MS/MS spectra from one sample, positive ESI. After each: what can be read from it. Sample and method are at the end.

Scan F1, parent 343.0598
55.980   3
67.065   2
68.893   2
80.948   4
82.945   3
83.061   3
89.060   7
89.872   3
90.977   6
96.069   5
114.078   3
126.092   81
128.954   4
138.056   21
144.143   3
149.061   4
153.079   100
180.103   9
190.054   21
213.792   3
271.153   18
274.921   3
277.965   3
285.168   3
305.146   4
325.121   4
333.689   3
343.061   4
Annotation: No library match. Tentative formulas, best first: C13H15N2O7S+ (score 0.20, explains 60%). Fragments with one fitting formula: 138.056 C7H8NO2+, 126.092 C7H12NO+, 89.060 C4H9O2+. RT = 10.3 min

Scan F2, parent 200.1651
69.070   4 <C5H9+ (C6H13NO2 lost)>
74.097   6 <C4H12N+ (C7H10O2 lost)>
75.100   3
95.086   6 <C7H11+ (C4H11NO2 lost)>
100.076   12 <C5H10NO+ (C6H12O lost)>
101.079   7
105.070   100 <C8H9+ (C3H13NO2 lost)>
126.092   2
137.097   8 <C9H13O+ (C2H9NO lost)>
154.123   2
165.092   4
168.066   3
168.139   3
182.119   3
183.103   14
186.062   4
200.165   6 <C11H22NO2+ (precursor)>
Annotation: Best ion formula, uncertain: C11H22NO2+. RT = 10.3 min

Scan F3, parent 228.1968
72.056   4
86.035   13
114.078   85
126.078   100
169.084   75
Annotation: Best ion formula, uncertain: C13H26NO2+. This scan alone may not settle the call. Some main peaks are unassigned, so the spectrum may be mixed. RT = 10.4 min

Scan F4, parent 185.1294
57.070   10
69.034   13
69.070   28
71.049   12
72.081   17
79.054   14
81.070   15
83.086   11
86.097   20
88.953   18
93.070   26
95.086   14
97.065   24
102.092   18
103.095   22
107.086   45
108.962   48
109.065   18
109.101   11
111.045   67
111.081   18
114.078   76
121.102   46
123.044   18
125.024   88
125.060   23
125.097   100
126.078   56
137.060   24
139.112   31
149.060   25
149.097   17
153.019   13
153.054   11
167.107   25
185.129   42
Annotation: Best ion formula, uncertain: C9H17N2O2+. The call may need more than this one scan. RT = 10.4 min

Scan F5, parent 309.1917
59.050   100 <C3H7O+>
80.948   2
114.078   9
117.055   53 <C5H9O3+ (C9H20O4 lost)>
124.062   2
126.078   18
169.084   5
198.110   2
Annotation: C14H29O7+; most likely C14H28O7 as [M+H]+. No structure assigned. RT = 10.6 min.
Chance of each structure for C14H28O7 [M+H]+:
CC(CO)OCC(C)OCC(C)OCC(C)OCC(=O)O: 13%
COC(=O)COCCOCCOCCOCCOC(C)C: 3%
other: 84%

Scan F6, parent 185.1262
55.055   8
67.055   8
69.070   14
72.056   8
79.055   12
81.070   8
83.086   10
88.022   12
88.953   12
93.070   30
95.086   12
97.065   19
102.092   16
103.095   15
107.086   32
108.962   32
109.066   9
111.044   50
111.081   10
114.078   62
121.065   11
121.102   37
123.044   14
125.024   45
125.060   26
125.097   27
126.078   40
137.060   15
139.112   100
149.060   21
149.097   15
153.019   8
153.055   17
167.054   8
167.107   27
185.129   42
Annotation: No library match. Formula: undetermined. Fragments with one fitting formula: 102.092 C5H12NO+. RT = 10.6 min

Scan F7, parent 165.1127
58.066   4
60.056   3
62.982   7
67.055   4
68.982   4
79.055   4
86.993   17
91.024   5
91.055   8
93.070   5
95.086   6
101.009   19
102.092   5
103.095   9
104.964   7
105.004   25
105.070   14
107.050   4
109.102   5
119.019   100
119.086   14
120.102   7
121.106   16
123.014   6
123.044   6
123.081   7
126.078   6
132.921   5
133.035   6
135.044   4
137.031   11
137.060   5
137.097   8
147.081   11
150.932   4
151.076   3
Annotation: Best ion formula, uncertain: C7H17O4+. The call may need more than this one scan. Some main peaks are unassigned, so the spectrum may be mixed. RT = 10.6 min

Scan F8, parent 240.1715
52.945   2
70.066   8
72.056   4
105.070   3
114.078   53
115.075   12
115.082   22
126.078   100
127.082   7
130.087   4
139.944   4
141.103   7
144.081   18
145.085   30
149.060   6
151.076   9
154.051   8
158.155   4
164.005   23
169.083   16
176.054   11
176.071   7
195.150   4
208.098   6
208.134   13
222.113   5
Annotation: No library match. Formula: undetermined. Fragments with one fitting formula: 151.076 C9H11O2+, 141.103 C7H13N2O+, 70.066 C4H8N+. RT = 10.6 min

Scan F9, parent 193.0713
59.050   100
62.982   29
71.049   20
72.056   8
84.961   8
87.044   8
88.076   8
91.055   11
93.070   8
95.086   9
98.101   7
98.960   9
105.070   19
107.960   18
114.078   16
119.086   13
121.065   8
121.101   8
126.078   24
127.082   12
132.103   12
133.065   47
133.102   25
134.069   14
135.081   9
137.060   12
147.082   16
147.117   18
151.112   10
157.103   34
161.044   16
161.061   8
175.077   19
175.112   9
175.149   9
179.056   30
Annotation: C7H13O6+; most likely C7H12O6 as [M+H]+. No structure assigned. Some main peaks are unassigned, so the spectrum may be mixed. RT = 10.7 min

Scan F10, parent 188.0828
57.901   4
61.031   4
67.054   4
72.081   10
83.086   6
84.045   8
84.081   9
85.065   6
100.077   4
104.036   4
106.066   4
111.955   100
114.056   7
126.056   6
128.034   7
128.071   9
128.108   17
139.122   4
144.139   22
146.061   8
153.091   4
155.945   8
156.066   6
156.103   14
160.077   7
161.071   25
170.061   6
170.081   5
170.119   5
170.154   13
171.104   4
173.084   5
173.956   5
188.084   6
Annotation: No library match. Formula: undetermined. Losses from the precursor: HCN to 161.071. Fragments with one fitting formula: 128.108 C7H14NO+, 85.065 C5H9O+, 84.081 C5H10N+, 84.045 C4H6NO+, 83.086 C6H11+, 72.081 C4H10N+. RT = 10.8 min

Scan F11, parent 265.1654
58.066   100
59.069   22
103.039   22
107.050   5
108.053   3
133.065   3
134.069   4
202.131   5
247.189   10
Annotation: Best ion formula, uncertain: C12H25O6+. This scan alone may not settle the call. Some main peaks are unassigned, so the spectrum may be mixed. RT = 10.8 min

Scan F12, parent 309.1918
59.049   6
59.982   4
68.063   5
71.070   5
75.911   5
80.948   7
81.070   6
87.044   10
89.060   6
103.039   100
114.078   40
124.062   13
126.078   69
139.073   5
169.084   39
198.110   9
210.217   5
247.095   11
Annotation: Ion formula C14H29O7+; adduct and structure open. This scan alone may not settle the call. RT = 10.9 min

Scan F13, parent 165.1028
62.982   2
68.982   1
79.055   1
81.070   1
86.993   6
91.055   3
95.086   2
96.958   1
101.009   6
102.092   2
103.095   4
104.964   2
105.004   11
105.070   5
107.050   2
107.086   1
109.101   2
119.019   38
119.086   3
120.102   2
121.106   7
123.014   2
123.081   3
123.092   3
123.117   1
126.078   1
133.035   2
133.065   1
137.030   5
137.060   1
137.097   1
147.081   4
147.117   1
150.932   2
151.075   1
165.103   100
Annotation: Ion formula C9H13N2O+; adduct and structure open. This scan alone may not settle the call. RT = 11.0 min

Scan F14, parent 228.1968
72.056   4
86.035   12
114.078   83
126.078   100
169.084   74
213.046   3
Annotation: Best ion formula, uncertain: C13H26NO2+. This scan alone may not settle the call. Some main peaks are unassigned, so the spectrum may be mixed. RT = 11.1 min

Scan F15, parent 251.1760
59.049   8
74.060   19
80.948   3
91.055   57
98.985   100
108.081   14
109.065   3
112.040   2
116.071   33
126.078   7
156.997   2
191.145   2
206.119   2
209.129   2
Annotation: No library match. Formula: undetermined. Fragments with one fitting formula: 116.071 C5H10NO2+, 108.081 C7H10N+, 91.055 C7H7+, 74.060 C3H8NO+, 59.049 C3H7O+. Commonly read as 91.055 (benzyl or tropylium), though other structures fit. RT = 11.1 min

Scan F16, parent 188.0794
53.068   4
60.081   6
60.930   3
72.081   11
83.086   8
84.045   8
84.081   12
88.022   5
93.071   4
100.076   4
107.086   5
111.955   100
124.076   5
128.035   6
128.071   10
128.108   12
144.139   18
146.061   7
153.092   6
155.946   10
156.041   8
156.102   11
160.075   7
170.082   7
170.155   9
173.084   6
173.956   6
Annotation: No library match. Formula: undetermined. Fragments with one fitting formula: 153.092 C9H13O2+, 128.071 C6H10NO2+, 128.035 C5H6NO3+, 84.081 C5H10N+, 84.045 C4H6NO+, 83.086 C6H11+, 72.081 C4H10N+. RT = 11.1 min

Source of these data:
Instrument: Q Exactive
Preparation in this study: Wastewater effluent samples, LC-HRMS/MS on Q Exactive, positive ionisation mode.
Method: positive mode LC-MS/MS Q Exactive
Material: wastewater effluent
Title: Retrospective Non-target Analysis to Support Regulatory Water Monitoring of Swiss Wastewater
Tags: wastewater, wastewater effluent
